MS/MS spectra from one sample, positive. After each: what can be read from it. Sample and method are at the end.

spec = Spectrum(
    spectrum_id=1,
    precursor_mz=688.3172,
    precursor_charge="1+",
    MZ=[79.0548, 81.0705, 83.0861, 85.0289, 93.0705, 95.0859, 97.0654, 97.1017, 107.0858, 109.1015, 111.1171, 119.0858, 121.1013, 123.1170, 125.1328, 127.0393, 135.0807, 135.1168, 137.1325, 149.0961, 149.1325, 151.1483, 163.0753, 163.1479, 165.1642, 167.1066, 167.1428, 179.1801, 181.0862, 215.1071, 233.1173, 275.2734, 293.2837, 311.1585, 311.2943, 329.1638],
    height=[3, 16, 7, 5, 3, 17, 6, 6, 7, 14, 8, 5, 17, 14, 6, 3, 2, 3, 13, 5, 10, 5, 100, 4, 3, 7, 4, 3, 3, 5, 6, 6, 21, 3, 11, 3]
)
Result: Ion formula probably C32H50NO15+. Retention 221 s.
Peak formulas, by exact mass: 81.0705 C6H9+ | 83.0861 C6H11+ | 85.0289 C4H5O2+ | 95.0859 C7H11+ | 97.0654 C6H9O+ | 97.1017 C7H13+ | 107.0858 C8H11+ | 109.1015 C8H13+ | 111.1171 C8H15+ | 119.0858 C9H11+ | 121.1013 C9H13+ | 123.1170 C9H15+ | 125.1328 C9H17+ | 137.1325 C10H17+ | 149.0961 C10H13O+ | 149.1325 C11H17+ | 151.1483 C11H19+ | 163.0753 C10H11O2+ | 167.1066 C10H15O2+ | 215.1071 C14H15O2+ | 233.1173 C14H17O3+ | 275.2734 C20H35+ | 293.2837 C20H37O+ | 311.2943 C20H39O2+

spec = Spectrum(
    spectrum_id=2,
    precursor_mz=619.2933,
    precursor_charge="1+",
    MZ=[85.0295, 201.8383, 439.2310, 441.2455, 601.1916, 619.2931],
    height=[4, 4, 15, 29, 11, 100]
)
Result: Ion formula probably C27H48NaO14+. Retention 190 s.
Peak formulas, by exact mass: 85.0295 C4H5O2+ | 439.2310 C21H36NaO8+ | 441.2455 C21H38NaO8+ | 619.2931 precursor

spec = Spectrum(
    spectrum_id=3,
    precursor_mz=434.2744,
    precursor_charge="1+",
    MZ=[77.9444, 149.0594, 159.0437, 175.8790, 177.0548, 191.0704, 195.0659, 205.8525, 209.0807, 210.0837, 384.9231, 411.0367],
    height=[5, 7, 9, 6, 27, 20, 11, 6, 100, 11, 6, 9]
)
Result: Ion C21H40NO8+, likely [M+NH4]+ of C21H36O8; structure open. This scan alone may not settle the call. Retention 169 s.
Peak formulas, by exact mass: 149.0594 C9H9O2+ | 159.0437 C10H7O2+ | 177.0548 C10H9O3+ | 191.0704 C11H11O3+ | 195.0659 C10H11O4+ | 209.0807 C11H13O4+

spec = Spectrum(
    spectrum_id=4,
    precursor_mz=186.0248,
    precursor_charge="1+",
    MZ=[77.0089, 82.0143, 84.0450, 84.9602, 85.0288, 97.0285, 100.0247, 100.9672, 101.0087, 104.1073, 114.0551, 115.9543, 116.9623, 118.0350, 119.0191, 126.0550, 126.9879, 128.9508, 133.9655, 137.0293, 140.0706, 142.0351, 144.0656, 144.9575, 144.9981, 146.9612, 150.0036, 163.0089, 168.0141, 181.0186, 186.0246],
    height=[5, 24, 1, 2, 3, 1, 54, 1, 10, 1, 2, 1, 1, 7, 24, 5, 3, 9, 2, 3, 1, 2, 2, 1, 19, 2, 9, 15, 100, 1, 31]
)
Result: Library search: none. No formula scored well. Neutral losses: H2O to 168.0141, C3H2O3 to 100.0247. Retention 46 s.

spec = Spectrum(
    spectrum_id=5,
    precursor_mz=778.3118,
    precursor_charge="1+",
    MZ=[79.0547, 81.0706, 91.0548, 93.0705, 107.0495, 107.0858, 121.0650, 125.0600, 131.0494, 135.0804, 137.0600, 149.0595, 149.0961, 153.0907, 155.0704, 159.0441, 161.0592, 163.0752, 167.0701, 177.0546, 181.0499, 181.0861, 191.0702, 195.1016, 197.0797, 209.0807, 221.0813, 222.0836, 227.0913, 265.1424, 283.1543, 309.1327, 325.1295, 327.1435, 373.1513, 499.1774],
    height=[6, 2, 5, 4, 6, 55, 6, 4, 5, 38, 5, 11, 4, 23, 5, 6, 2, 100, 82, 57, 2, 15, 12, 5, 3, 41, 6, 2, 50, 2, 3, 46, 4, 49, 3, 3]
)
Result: Ion C34H52NO19+, likely [M+NH4]+ of C34H48O19; structure open. Retention 218 s.
Peak formulas, by exact mass: 79.0547 C6H7+ | 91.0548 C7H7+ | 107.0495 C7H7O+ | 107.0858 C8H11+ | 121.0650 C8H9O+ | 125.0600 C7H9O2+ | 131.0494 C9H7O+ | 135.0804 C9H11O+ | 137.0600 C8H9O2+ | 149.0595 C9H9O2+ | 153.0907 C9H13O2+ | 155.0704 C8H11O3+ | 159.0441 C10H7O2+ | 163.0752 C10H11O2+ | 167.0701 C9H11O3+ | 177.0546 C10H9O3+ | 181.0861 C10H13O3+ | 191.0702 C11H11O3+ | 195.1016 C11H15O3+ | 209.0807 C11H13O4+ | 221.0813 C12H13O4+ | 227.0913 C11H15O5+ | 309.1327 C16H21O6+ | 327.1435 C16H23O7+

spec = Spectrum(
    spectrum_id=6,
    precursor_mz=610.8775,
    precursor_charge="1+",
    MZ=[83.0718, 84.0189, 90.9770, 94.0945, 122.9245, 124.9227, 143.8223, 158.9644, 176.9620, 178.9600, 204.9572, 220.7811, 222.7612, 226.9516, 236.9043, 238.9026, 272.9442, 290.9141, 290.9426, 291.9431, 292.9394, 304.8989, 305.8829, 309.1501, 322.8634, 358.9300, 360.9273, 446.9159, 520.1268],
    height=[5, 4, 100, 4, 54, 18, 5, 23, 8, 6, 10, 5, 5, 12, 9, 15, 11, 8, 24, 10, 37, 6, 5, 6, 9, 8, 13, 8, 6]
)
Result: Reads as inorganic or metal-containing ion. Retention 34 s.

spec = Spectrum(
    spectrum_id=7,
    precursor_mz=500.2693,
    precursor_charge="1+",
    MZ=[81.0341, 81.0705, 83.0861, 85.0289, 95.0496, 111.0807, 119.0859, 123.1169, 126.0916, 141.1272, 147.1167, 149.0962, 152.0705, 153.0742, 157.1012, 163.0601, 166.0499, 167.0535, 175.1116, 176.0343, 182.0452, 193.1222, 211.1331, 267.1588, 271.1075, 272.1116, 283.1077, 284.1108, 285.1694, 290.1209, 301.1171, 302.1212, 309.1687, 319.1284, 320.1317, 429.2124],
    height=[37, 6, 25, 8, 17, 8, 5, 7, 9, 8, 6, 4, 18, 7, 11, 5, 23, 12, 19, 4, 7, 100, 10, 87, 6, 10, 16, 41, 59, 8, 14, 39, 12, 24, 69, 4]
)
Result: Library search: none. No formula scored well. Small ions: 163.0601 C6H11O5+, 157.1012 C12H13+, 152.0705 C8H10NO2+, 147.1167 C11H15+, 141.1272 C9H17O+, 126.0916 C7H12NO+, 123.1169 C9H15+, 119.0859 C9H11+, 111.0807 C7H11O+, 95.0496 C6H7O+, 85.0289 C4H5O2+, 83.0861 C6H11+, 81.0341 C5H5O+. Retention 180 s.

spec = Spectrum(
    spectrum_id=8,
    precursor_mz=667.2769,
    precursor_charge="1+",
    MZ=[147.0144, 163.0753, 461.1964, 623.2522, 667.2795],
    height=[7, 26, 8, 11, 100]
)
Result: Ion C27H48NaO17+, likely [M+Na]+ of C27H48O17; structure open. This ion alone may not settle the call. Retention 176 s.
Peak formulas, by exact mass: 163.0753 C10H11O2+ | 623.2522 C25H44NaO16+ loss of C2H4O | 667.2795 precursor

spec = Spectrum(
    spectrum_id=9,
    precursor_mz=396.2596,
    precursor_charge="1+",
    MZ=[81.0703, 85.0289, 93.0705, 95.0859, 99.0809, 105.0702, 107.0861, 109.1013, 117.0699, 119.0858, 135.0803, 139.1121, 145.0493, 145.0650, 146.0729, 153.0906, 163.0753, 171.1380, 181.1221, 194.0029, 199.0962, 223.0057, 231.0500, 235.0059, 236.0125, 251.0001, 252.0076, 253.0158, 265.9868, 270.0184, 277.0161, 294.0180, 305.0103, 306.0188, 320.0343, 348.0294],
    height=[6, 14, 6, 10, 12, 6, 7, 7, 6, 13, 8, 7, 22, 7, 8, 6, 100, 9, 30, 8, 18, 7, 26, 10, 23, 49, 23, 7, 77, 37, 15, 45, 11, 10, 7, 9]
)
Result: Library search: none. No formula scored well. Small ions: 171.1380 C10H19O2+, 139.1121 C9H15O+, 135.0803 C9H11O+, 119.0858 C9H11+, 117.0699 C9H9+, 109.1013 C8H13+, 107.0861 C8H11+, 105.0702 C8H9+, 99.0809 C6H11O+, 95.0859 C7H11+, 93.0705 C7H9+, 85.0289 C4H5O2+, 81.0703 C6H9+. Retention 176 s.

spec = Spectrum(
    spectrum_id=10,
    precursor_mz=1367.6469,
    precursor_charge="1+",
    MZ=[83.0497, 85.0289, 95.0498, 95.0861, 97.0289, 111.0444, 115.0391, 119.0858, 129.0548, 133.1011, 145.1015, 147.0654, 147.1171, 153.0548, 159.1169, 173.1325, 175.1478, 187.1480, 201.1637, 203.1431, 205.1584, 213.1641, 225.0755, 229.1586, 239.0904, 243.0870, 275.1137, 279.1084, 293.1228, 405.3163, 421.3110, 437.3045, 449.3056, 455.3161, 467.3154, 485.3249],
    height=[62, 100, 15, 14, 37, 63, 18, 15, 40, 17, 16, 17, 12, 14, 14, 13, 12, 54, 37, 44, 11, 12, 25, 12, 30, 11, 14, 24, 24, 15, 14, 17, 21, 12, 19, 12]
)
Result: Ion formula probably C64H103O31+. Retention 225 s.
Peak formulas, by exact mass: 83.0497 C5H7O+ | 85.0289 C4H5O2+ | 95.0498 C6H7O+ | 95.0861 C7H11+ | 97.0289 C5H5O2+ | 111.0444 C6H7O2+ | 115.0391 C5H7O3+ | 119.0858 C9H11+ | 129.0548 C6H9O3+ | 133.1011 C10H13+ | 145.1015 C11H13+ | 147.0654 C6H11O4+ | 147.1171 C11H15+ | 153.0548 C8H9O3+ | 159.1169 C12H15+ | 173.1325 C13H17+ | 175.1478 C13H19+ | 187.1480 C14H19+ | 201.1637 C15H21+ | 203.1431 C14H19O+ | 205.1584 C14H21O+ | 213.1641 C16H21+ | 225.0755 C11H13O5+ | 229.1586 C16H21O+ | 243.0870 C11H15O6+ | 275.1137 C12H19O7+ | 279.1084 C11H19O8+ | 293.1228 C12H21O8+ | 405.3163 C29H41O+ | 421.3110 C29H41O2+ | 437.3045 C29H41O3+ | 449.3056 C30H41O3+ | 455.3161 C29H43O4+ | 467.3154 C30H43O4+

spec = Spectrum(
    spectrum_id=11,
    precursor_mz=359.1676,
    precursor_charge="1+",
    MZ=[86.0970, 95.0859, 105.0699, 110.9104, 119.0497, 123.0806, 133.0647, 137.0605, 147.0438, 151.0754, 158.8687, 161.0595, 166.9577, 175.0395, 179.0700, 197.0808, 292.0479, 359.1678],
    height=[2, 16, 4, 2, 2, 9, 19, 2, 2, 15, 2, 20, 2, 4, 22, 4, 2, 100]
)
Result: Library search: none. Tentative formulas, best first: C15H28NaO8+, score 0.61. If right, neutral C15H28O8, [M+Na]+. Assuming C15H28NaO8+: main product ions: 197.0808 C10H13O4+, 179.0700 C10H11O3+, 175.0395 C10H7O3+, 161.0595 C10H9O2+, 151.0754 C9H11O2+, 147.0438 C9H7O2+, 137.0605 C8H9O2+, 133.0647 C9H9O+, 123.0806 C8H11O+, 119.0497 C8H7O+, 105.0699 C8H9+, 95.0859 C7H11+. Retention 151 s.

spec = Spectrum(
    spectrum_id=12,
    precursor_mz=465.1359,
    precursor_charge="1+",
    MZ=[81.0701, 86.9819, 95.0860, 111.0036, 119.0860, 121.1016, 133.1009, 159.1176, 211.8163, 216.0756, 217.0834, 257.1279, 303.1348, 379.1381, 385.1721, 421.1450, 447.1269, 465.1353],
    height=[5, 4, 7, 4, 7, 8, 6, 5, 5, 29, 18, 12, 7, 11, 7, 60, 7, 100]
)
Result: Ion formula C20H26NaO11+; adduct and structure open. This scan alone may not settle the call. Retention 236 s.
Peak formulas, by exact mass: 81.0701 C6H9+ | 95.0860 C7H11+ | 119.0860 C9H11+ | 121.1016 C9H13+ | 133.1009 C10H13+ | 159.1176 C12H15+ | 216.0756 C11H13NaO3+• | 217.0834 C11H14NaO3+ | 379.1381 C19H23O8+ loss of CH3NaO3 | 447.1269 C20H24NaO10+ loss of H2O | 465.1353 precursor

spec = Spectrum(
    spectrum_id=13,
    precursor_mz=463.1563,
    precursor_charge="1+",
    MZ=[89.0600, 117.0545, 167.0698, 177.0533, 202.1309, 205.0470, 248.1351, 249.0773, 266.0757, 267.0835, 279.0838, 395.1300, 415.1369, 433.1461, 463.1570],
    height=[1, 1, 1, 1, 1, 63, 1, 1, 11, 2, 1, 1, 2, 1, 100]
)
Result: [M+Na]+ of C21H28O10; best candidate, uncertain: COc1cc(C(O)C(CO)Oc2c(OC)cc(C(O)C(O)CO)cc2OC)ccc1O. Retention 167 s.
Structure candidates for C21H28O10 [M+Na]+, most likely first: COc1cc(C(O)C(CO)Oc2c(OC)cc(C(O)C(O)CO)cc2OC)ccc1O 0.60 | other 0.40
Peak formulas, by exact mass: 205.0470 C9H10NaO4+ | 266.0757 C11H15NaO6+• | 463.1570 precursor

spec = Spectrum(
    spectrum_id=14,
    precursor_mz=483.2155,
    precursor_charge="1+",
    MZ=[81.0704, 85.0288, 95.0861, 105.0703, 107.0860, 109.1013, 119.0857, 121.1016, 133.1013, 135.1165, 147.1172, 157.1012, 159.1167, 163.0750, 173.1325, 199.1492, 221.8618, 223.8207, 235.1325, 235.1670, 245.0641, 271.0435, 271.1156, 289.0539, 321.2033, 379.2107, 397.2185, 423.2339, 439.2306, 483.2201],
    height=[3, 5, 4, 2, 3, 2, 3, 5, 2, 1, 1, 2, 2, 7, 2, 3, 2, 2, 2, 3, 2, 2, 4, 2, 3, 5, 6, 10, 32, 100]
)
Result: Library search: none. No formula scored well. Small ions: 173.1325 C13H17+, 159.1167 C12H15+, 157.1012 C12H13+, 133.1013 C10H13+, 121.1016 C9H13+, 119.0857 C9H11+, 109.1013 C8H13+, 107.0860 C8H11+, 95.0861 C7H11+, 85.0288 C4H5O2+, 81.0704 C6H9+. Retention 219 s.

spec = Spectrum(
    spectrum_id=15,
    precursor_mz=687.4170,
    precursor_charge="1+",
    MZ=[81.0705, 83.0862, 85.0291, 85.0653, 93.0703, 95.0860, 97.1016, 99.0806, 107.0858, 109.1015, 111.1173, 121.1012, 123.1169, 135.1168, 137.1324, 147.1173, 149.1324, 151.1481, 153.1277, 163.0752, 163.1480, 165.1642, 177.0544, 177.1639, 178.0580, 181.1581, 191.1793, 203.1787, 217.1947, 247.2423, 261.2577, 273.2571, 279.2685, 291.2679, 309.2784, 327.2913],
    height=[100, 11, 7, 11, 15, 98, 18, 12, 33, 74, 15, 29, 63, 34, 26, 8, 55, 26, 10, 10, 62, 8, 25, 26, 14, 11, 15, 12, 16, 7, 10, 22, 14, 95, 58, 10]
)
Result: Ion formula probably C32H63O15+. Retention 210 s.
Peak formulas, by exact mass: 81.0705 C6H9+ | 83.0862 C6H11+ | 85.0291 C4H5O2+ | 85.0653 C5H9O+ | 93.0703 C7H9+ | 95.0860 C7H11+ | 97.1016 C7H13+ | 99.0806 C6H11O+ | 107.0858 C8H11+ | 109.1015 C8H13+ | 111.1173 C8H15+ | 121.1012 C9H13+ | 123.1169 C9H15+ | 135.1168 C10H15+ | 137.1324 C10H17+ | 147.1173 C11H15+ | 149.1324 C11H17+ | 151.1481 C11H19+ | 153.1277 C10H17O+ | 163.0752 C10H11O2+ | 163.1480 C12H19+ | 165.1642 C12H21+ | 177.0544 C10H9O3+ | 177.1639 C13H21+ | 181.1581 C12H21O+ | 191.1793 C14H23+ | 203.1787 C15H23+ | 217.1947 C16H25+ | 247.2423 C18H31+ | 261.2577 C19H33+ | 273.2571 C20H33+ | 279.2685 C19H35O+ | 291.2679 C20H35O+ | 309.2784 C20H37O2+

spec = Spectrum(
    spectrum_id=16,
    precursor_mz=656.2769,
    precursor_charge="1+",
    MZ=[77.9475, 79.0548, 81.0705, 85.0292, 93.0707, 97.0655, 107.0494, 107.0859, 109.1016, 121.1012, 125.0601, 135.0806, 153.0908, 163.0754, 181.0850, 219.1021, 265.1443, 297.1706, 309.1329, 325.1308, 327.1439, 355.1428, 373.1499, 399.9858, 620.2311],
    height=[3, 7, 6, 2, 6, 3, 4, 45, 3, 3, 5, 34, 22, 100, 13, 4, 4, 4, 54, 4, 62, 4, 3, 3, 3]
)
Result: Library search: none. Tentative formulas, best first: C27H46NO17+, score 0.37. Small ions: 135.0806 C9H11O+, 107.0859 C8H11+, 79.0548 C6H7+. Retention 214 s.

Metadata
Sample origin: Stachytarpheta cayennensis
MS platform: Q Exactive
Sample: material: plant; latitude and longitude as deposited: 21.63 N, 158.04 W; method: C18 reverse phase, positive mode, Q Exactive; extract: methanol-water (4:1)
Study: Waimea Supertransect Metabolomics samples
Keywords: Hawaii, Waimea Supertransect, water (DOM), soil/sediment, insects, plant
